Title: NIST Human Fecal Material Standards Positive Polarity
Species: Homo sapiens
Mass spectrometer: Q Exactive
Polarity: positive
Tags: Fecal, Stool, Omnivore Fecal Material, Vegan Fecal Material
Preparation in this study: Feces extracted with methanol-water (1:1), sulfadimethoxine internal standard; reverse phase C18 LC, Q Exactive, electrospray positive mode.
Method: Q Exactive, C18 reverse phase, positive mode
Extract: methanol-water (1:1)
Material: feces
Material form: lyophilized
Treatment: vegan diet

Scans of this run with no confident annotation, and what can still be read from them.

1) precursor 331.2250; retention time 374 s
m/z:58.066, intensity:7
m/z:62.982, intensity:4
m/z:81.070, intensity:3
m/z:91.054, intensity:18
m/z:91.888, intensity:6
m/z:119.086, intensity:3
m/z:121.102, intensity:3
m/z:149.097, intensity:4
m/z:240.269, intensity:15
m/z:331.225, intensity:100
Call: The ion is C19H32NaO3+. This ion alone may not settle the call.

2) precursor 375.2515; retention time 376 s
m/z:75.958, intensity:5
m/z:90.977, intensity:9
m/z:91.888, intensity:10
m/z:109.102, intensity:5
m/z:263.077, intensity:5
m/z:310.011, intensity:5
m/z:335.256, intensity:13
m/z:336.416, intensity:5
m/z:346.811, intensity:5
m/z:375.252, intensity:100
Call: Best ion formula, uncertain: C21H36NaO4+. This scan alone may not settle the call.

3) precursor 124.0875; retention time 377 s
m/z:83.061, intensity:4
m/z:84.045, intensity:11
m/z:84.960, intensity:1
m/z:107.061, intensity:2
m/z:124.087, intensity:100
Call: Best ion formula, uncertain: C6H10N3+.

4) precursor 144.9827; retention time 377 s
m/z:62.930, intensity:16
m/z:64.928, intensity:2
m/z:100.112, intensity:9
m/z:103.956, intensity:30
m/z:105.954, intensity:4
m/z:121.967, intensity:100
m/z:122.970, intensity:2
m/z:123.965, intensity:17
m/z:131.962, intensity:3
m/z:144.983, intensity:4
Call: Likely inorganic or metal-containing ion. Estimated probability 0.80.

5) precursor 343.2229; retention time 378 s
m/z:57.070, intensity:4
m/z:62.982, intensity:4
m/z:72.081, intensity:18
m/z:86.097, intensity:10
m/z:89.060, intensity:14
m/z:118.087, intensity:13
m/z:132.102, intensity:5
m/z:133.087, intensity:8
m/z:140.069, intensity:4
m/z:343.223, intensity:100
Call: By mass alone: 133.087 C6H13O3+, 132.102 C6H14NO2+, 118.087 C5H12NO2+, 89.060 C4H9O2+, 86.097 C5H12N+, 72.081 C4H10N+, 57.070 C4H9+. Possible markers: 133.087 (polyethylene glycol unit), 89.060 (polyethylene glycol unit), 86.097 (leucine or isoleucine immonium). Formula candidates: C17H31N2O5+, score 0.38. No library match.

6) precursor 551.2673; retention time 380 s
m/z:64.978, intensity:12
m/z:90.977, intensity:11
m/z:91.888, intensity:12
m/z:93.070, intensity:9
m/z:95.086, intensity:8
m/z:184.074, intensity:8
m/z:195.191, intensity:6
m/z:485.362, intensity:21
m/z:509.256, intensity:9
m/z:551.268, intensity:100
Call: Losses from the precursor: C2H2O to 509.256. By mass alone: 95.086 C7H11+, 93.070 C7H9+. Formula: undetermined. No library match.

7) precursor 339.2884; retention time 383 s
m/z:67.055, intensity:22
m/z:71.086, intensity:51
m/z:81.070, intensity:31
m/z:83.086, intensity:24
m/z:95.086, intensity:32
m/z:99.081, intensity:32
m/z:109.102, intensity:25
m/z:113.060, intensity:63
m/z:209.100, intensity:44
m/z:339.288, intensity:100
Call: By mass alone: 113.060 C6H9O2+, 109.102 C8H13+, 99.081 C6H11O+, 95.086 C7H11+, 83.086 C6H11+, 81.070 C6H9+, 71.086 C5H11+, 67.055 C5H7+. Formula: undetermined. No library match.

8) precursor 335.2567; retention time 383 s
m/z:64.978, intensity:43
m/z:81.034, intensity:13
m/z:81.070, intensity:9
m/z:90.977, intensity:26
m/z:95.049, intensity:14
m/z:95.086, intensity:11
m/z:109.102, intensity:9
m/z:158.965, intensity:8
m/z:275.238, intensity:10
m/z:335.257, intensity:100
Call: Best ion formula, uncertain: C19H36NaO3+. This scan alone may not settle the call.

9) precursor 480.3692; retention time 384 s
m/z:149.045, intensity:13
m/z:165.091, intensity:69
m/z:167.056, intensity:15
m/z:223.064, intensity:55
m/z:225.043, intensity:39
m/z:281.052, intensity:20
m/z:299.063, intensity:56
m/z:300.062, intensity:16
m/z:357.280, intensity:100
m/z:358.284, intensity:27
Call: By mass alone: 149.045 C5H9O5+. Formula: undetermined. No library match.

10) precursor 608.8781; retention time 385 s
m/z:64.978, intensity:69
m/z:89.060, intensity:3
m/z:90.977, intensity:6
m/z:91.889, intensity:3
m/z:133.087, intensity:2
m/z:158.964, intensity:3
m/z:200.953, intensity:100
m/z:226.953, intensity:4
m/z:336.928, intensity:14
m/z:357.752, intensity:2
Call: Likely inorganic or metal-containing ion. Estimated probability 0.80.

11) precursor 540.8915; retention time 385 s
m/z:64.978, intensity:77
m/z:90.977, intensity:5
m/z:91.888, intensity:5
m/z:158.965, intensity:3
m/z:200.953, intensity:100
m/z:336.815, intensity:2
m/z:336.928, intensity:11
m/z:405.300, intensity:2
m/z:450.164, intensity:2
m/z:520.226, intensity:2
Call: Likely inorganic or metal-containing ion. Estimated probability 0.80.

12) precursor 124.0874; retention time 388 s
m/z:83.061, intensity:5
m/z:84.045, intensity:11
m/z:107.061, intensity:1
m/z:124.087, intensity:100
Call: The ion is C6H10N3+.

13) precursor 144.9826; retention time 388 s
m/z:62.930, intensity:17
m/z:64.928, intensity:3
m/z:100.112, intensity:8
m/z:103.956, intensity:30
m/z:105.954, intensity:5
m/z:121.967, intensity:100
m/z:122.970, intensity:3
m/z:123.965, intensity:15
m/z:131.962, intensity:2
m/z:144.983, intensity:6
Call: Likely inorganic or metal-containing ion. Estimated probability 0.80.

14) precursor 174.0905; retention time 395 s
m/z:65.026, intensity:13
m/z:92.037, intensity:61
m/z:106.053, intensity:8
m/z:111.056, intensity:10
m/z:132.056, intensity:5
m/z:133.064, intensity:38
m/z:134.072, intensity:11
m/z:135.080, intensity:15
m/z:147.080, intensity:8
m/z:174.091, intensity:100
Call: Losses from the precursor: HCN to 147.080. By mass alone: 134.072 C7H8N3+, 132.056 C7H6N3+. Formula: undetermined. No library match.

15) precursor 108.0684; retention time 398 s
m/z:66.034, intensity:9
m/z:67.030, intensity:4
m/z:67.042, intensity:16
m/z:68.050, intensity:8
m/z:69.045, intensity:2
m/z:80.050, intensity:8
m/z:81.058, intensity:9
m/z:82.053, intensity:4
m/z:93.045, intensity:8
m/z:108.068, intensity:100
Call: Losses from the precursor: HCN to 81.058. By mass alone: 93.045 C5H5N2+, 80.050 C5H6N+, 69.045 C3H5N2+, 68.050 C4H6N+, 67.030 C3H3N2+, 66.034 C4H4N+. Formula: undetermined. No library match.

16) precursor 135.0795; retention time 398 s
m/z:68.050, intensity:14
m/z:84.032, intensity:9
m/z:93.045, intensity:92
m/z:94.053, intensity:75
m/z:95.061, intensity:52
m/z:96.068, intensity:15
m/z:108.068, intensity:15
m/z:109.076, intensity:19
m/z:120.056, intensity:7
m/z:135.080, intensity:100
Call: Losses from the precursor: HCN to 108.068. By mass alone: 120.056 C6H6N3+, 95.061 C5H7N2+, 93.045 C5H5N2+, 68.050 C4H6N+. Formula: undetermined. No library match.

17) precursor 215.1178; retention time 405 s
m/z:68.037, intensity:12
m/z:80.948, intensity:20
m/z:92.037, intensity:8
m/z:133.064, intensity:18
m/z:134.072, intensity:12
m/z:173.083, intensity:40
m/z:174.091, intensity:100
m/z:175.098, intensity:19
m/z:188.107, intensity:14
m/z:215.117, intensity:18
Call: Losses from the precursor: HCN to 188.107. By mass alone: 173.083 C9H9N4+. Formula: undetermined. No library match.

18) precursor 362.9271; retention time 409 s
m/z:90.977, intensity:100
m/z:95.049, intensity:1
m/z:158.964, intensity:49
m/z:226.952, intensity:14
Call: Likely salt cluster ion: C5H5O10Na6+. Estimated probability 0.94.

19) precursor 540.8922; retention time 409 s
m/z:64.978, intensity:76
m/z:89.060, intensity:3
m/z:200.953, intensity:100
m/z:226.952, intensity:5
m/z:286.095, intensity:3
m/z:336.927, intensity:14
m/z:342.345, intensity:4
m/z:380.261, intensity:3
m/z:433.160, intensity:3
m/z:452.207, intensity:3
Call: Likely inorganic or metal-containing ion. Estimated probability 0.80.

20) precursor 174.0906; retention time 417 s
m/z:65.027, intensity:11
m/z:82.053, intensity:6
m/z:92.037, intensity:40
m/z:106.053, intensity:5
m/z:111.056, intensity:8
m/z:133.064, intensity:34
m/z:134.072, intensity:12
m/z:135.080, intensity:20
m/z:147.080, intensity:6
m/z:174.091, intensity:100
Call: Losses from the precursor: HCN to 147.080. By mass alone: 134.072 C7H8N3+. Formula: undetermined. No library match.

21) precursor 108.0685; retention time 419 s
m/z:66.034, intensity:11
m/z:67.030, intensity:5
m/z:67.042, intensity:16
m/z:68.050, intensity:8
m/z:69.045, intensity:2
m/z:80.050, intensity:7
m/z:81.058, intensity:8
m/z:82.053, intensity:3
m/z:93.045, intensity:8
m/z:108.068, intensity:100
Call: Losses from the precursor: HCN to 81.058. By mass alone: 93.045 C5H5N2+, 80.050 C5H6N+, 69.045 C3H5N2+, 68.050 C4H6N+, 67.030 C3H3N2+, 66.034 C4H4N+. Formula: undetermined. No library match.

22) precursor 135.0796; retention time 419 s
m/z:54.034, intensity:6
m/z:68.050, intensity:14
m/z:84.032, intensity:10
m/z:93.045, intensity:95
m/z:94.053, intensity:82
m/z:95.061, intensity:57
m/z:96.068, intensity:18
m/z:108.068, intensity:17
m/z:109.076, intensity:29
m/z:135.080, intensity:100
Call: Losses from the precursor: HCN to 108.068. By mass alone: 95.061 C5H7N2+, 93.045 C5H5N2+, 68.050 C4H6N+. Formula: undetermined. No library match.

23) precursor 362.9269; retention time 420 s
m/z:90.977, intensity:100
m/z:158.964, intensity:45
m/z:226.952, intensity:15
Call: Likely salt cluster ion: C5H5O10Na6+. Estimated probability 0.94.

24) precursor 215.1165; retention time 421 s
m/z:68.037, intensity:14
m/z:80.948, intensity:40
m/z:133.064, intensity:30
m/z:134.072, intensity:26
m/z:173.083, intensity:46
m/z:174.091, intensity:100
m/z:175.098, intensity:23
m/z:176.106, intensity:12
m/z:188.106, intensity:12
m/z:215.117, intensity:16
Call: Losses from the precursor: HCN to 188.106. By mass alone: 173.083 C9H9N4+. Formula: undetermined. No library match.

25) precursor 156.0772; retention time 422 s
m/z:69.045, intensity:5, ann:C3H5N2+ loss of C3H5NO2
m/z:72.081, intensity:8, ann:C4H10N+ loss of C2N2O2
m/z:87.056, intensity:6, ann:C3H7N2O+ loss of C3H3NO
m/z:97.076, intensity:5, ann:C5H9N2+ loss of CHNO2
m/z:98.097, intensity:7
m/z:110.072, intensity:100, ann:C5H8N3+ loss of CH2O2
m/z:111.075, intensity:5
m/z:111.092, intensity:5
m/z:112.087, intensity:7, ann:C5H10N3+ loss of CO2
m/z:114.103, intensity:12
Call: Tentatively histidine, NC(Cc1c[nH]cn1)C(=O)O (C6H9N3O2, [M+H]+). Estimated probability 0.63.
Possible structures for C6H9N3O2 [M+H]+ (probability): 0.63 histidine, NC(Cc1c[nH]cn1)C(=O)O; 0.37 not listed

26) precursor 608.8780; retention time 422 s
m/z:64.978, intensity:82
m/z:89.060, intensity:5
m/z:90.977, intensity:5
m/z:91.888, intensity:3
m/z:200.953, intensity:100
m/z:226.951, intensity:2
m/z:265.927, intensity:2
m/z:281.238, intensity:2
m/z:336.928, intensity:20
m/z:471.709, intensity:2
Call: Likely inorganic or metal-containing ion. Estimated probability 0.80.

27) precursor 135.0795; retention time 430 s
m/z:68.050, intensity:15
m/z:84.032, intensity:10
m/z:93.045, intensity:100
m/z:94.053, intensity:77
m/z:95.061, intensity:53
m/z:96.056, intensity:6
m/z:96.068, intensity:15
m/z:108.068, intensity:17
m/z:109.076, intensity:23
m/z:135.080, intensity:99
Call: Losses from the precursor: HCN to 108.068. By mass alone: 96.056 C4H6N3+, 95.061 C5H7N2+, 93.045 C5H5N2+, 68.050 C4H6N+. Formula: undetermined. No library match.

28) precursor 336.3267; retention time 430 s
m/z:57.070, intensity:19, ann:C4H9+
m/z:64.978, intensity:34
m/z:69.070, intensity:12, ann:C5H9+
m/z:81.070, intensity:12, ann:C6H9+
m/z:83.086, intensity:13, ann:C6H11+
m/z:90.977, intensity:28
m/z:95.086, intensity:18, ann:C7H11+
m/z:97.101, intensity:13, ann:C7H13+
m/z:158.964, intensity:17
m/z:336.327, intensity:100, ann:C22H42NO+ precursor
Call: Best ion formula, uncertain: C22H42NO+. This scan alone may not settle the call. Estimated probability 0.81.

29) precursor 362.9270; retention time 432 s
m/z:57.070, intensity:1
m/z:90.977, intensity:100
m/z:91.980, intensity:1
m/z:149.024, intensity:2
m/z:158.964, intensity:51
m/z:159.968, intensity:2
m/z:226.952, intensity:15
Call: Likely salt cluster ion: C5H5O10Na6+. Estimated probability 0.94.

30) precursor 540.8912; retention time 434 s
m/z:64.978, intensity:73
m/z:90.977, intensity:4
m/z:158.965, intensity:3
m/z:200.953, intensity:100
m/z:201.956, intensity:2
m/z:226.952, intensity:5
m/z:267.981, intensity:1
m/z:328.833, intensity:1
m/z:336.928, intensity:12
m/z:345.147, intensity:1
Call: Likely inorganic or metal-containing ion. Estimated probability 0.80.
